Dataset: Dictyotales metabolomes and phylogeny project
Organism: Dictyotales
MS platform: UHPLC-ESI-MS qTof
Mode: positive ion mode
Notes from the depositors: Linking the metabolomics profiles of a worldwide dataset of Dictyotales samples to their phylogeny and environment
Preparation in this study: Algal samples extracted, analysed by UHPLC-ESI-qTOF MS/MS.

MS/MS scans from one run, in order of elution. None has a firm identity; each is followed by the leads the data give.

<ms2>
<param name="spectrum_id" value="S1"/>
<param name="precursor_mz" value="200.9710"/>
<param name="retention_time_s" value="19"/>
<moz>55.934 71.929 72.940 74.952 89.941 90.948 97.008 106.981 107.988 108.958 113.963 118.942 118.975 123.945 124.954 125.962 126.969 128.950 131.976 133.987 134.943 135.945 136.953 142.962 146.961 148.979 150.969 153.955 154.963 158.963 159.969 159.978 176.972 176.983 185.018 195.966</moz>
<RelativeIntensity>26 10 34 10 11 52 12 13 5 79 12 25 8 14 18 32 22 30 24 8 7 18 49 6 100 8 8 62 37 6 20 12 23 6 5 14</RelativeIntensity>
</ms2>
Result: Reads as inorganic or metal-containing ion.

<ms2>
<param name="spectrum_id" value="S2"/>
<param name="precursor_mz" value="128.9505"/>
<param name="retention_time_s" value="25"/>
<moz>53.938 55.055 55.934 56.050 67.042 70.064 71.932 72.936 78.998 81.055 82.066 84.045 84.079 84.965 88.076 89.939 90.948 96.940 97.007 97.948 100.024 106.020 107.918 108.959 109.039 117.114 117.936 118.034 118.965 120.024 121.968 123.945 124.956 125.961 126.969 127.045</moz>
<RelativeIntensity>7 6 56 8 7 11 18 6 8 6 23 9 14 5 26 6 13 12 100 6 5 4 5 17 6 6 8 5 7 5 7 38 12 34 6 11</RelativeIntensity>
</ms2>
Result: Unknown.

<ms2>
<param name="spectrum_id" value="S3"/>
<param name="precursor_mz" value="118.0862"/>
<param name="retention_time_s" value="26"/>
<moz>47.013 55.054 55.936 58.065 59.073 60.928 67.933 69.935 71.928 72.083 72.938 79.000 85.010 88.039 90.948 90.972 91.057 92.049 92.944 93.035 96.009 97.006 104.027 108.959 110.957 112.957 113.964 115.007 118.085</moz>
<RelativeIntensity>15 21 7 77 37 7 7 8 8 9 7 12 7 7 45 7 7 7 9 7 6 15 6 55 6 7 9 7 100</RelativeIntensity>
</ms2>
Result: Composition C5H12NO2+; not identified further.

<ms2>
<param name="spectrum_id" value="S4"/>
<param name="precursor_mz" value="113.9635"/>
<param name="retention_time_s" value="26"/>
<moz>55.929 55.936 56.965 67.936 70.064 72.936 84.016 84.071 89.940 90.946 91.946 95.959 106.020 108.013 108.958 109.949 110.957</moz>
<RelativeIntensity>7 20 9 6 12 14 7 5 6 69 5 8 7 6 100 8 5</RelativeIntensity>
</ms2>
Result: Reads as inorganic or metal-containing ion.

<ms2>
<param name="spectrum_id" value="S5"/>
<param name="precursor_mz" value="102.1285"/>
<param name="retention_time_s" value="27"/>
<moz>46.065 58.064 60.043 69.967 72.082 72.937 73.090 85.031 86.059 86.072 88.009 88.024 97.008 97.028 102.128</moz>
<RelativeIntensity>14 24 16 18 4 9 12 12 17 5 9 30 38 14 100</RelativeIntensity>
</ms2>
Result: Small ions: 46.065 C2H8N+.

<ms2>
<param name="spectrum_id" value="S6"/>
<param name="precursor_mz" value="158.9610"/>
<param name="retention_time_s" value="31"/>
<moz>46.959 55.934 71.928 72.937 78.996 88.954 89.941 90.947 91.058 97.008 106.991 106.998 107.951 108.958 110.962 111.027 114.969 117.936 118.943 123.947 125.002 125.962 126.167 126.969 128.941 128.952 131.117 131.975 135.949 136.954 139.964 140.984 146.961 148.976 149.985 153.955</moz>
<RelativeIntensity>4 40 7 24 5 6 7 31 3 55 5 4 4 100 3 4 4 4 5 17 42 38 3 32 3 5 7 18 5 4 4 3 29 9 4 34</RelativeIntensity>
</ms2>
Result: Reads as inorganic or metal-containing ion.

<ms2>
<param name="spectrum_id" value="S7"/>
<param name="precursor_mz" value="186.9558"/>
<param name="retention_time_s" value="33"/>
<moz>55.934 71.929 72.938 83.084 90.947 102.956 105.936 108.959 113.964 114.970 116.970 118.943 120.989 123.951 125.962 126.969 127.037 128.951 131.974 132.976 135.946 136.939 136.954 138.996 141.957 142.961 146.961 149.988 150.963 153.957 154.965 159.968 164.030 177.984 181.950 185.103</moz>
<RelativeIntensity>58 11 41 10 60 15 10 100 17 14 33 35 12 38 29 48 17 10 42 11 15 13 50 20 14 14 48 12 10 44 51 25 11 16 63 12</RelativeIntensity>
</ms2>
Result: Reads as inorganic or metal-containing ion.

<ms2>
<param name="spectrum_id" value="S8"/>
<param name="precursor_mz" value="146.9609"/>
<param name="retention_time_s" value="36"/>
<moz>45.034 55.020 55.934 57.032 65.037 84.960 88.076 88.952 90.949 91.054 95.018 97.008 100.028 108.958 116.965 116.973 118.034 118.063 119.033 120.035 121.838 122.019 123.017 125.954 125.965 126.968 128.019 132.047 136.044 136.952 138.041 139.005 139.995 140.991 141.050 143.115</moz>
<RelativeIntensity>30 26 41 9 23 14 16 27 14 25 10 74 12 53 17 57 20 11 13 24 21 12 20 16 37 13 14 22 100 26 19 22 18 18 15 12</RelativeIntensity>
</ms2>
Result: Tentative composition C2H5Cl2O3+. This ion alone may not settle the call. Some main peaks are unassigned, so the spectrum may be mixed.

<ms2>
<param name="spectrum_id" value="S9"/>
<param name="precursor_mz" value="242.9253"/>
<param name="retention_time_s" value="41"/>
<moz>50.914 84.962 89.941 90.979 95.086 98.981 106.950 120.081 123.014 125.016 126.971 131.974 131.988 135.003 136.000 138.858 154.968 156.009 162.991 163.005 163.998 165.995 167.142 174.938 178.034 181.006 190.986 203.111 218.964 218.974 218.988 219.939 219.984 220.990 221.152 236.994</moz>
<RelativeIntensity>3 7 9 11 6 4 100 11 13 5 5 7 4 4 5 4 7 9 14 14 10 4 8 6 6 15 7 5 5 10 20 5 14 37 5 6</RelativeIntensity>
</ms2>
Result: Reads as inorganic or metal-containing ion. A better scan would help confirm this.

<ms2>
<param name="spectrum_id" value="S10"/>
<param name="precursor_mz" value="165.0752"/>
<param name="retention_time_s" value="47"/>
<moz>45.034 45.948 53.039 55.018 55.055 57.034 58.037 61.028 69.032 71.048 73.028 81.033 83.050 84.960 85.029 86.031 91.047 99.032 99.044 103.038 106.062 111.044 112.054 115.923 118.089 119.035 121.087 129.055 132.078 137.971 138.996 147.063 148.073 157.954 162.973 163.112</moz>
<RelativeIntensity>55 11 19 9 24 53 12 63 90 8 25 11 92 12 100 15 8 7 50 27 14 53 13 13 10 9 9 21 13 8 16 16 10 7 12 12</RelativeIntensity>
<label>"C2H5O+ loss of C4H8O4" "" "C4H5+ loss of C2H8O5" "C3H3O+ loss of C3H10O4" "C4H7+ loss of C2H6O5" "C3H5O+ loss of C3H8O4" "" "C2H5O2+ loss of C4H8O3" "C4H5O+ loss of C2H8O4" "" "C3H5O2+ loss of C3H8O3" "C5H5O+ loss of CH8O4" "C5H7O+ loss of CH6O4" "" "C4H5O2+ loss of C2H8O3" "" "" "" "C5H7O2+ loss of CH6O3" "" "" "C6H7O2+ loss of 3 H2O" "" "" "" "C4H7O4+ loss of C2H6O" "" "C6H9O3+ loss of 2 H2O" "" "" "" "" "" "" "" ""</label>
</ms2>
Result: Likely formula C6H12O5 ([M+H]+, ion C6H13O5+).

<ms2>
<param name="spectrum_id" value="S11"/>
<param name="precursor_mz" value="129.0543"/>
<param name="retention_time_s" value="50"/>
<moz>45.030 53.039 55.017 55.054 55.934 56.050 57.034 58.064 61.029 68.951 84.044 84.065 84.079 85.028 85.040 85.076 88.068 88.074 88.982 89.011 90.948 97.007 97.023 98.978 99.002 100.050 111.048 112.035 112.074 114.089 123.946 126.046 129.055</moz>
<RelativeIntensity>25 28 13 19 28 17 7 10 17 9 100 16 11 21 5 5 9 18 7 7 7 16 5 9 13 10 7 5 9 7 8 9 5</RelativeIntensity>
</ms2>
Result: Precursor loses C2H2O3 to 55.054. Small ions: 85.040 C3H5N2O+, 85.028 C4H5O2+, 84.044 C4H6NO+, 61.029 C2H5O2+, 57.034 C3H5O+, 56.050 C3H6N+, 55.054 C4H7+, 55.017 C3H3O+, 53.039 C4H5+.

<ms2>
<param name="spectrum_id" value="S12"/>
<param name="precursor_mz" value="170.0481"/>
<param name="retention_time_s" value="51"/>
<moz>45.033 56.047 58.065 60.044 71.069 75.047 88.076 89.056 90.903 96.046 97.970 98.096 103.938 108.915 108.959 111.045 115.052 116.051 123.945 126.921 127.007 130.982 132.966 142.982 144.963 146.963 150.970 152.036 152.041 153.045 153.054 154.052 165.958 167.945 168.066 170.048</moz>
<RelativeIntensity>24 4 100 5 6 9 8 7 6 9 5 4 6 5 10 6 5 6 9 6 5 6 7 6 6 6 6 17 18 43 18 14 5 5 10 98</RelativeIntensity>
<label>"C2H5O+ loss of C2H7NO3S" "" "C3H8N+ loss of CH4O4S" "C2H6NO+ loss of C2H6O3S" "" "" "C4H10NO+ loss of H2O3S" "" "" "" "" "" "" "" "" "" "" "" "" "" "" "" "" "" "" "" "" "" "" "" "" "" "" "" "" "precursor"</label>
</ms2>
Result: Tentative composition C4H12NO4S+. The call may need more than this one scan.
Chance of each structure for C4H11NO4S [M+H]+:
2-(2-hydroxyethylamino)ethanesulfonic acid, O=S(=O)(O)CCNCCO 39%
none of these 61%

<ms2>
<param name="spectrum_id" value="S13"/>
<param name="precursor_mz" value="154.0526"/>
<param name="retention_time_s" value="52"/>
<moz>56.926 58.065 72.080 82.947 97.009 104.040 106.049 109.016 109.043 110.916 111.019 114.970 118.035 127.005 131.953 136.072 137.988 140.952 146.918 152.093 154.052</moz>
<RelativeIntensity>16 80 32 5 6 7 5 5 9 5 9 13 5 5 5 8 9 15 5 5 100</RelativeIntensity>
<label>"" "C3H8N+ loss of CH4O3S" "C4H10N+ loss of H2O3S" "" "" "" "" "" "" "" "" "" "" "" "" "" "" "" "" "" "precursor"</label>
</ms2>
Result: Tentatively 2-(Dimethylamino)ethanesulfonic acid, CN(C)CCS(=O)(=O)O (C4H11NO3S, [M+H]+). Class: Organic sulfonic acids and derivatives. A better scan would help confirm this.
Chance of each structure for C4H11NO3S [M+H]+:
2-(Dimethylamino)ethanesulfonic acid, CN(C)CCS(=O)(=O)O 69%
none of these 31%

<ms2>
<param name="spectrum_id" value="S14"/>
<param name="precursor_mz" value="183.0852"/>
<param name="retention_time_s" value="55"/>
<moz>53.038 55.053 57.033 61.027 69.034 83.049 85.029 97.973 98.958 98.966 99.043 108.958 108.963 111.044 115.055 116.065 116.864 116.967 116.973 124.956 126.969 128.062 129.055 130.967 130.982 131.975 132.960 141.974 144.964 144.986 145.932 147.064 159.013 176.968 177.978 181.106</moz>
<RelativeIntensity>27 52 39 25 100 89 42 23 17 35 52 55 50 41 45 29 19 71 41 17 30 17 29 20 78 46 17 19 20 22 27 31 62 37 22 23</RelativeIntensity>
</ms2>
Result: Precursor loses 2 H2O to 147.064, 3 H2O to 129.055. Small ions: 69.034 C4H5O+, 57.033 C3H5O+.

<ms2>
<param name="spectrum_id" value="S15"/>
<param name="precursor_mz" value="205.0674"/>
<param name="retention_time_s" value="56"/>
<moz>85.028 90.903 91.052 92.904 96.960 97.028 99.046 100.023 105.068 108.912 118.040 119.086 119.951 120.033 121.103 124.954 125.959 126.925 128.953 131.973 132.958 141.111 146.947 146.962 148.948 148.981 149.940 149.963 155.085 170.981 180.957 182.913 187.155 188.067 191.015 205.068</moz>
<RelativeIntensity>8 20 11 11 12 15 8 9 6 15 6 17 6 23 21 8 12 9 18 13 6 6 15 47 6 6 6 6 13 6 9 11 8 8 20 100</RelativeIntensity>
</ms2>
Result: Tentative composition C6H14NaO6+. A better scan would help confirm this. Some main peaks are unassigned, so the spectrum may be mixed.

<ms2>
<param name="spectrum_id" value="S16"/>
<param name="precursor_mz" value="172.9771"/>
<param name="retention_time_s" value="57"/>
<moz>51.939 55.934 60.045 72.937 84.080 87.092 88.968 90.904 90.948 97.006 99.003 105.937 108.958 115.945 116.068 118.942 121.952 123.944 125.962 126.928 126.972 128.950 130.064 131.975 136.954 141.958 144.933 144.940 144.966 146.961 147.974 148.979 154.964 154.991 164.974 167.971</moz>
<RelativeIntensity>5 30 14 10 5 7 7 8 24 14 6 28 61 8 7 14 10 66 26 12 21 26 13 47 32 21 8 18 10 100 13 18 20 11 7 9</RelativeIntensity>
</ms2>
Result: Reads as inorganic or metal-containing ion.
